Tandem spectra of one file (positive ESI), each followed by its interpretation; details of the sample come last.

{"spectrum": "S1", "precMz": 280.2620, "mass_to_charge": [95.085, 109.101, 114.091, 123.117, 128.107, 135.117, 151.148, 161.132, 163.148, 165.164, 175.148, 245.226, 263.237, 280.264], "ab": [20, 18, 10, 16, 10, 12, 11, 10, 10, 12, 10, 71, 95, 100], "assignment": ["C7H11+", "C8H13+", "C6H12NO+", "C9H15+", "C7H14NO+", "C10H15+", "C11H19+", "", "C12H19+", "C12H21+", "", "C18H29+ (H2O + NH3 lost)", "C18H31O+ (NH3 lost)", "precursor"]}
ID: Probably FA 18:2 amide, C18H33NO, as [M+H]+. Estimated probability 0.75. Eluted at 6 s.

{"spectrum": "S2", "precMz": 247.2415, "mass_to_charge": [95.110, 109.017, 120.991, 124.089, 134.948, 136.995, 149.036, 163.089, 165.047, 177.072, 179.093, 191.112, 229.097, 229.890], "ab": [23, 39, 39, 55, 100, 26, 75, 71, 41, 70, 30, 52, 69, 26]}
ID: Ion formula C18H31+; adduct and structure open. This scan alone may not settle the call. Some main peaks are unassigned, so the spectrum may be mixed. Eluted at 33 s.

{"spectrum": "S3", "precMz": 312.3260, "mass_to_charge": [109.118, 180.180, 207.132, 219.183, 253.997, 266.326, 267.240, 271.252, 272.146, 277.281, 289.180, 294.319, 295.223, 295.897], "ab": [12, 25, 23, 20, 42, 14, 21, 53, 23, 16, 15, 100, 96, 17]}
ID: Not annotated. Eluted at 44 s.

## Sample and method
Sample origin: Homo sapiens
Mass spectrometer: LTQ Orbitrap Velos
Preparation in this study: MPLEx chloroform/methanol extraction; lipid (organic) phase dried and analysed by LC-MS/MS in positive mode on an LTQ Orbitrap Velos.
Treatment: mock infection
Method: lipidomics, positive mode
Time: 12 hours
Material: Calu-3 2B4 cells
Data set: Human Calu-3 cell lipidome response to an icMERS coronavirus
